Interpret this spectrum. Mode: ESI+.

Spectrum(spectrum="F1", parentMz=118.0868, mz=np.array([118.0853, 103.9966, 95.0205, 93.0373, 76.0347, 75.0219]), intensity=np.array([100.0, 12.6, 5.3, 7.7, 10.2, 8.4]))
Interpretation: Best ion formula, uncertain: C5H12NO2+. This ion alone may not settle the call. RT 41 s.

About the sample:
MS platform: maXis
Method: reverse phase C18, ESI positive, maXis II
Run type: blank
Data set: twin study
Tags: fecal, NAFLD, twins
Repository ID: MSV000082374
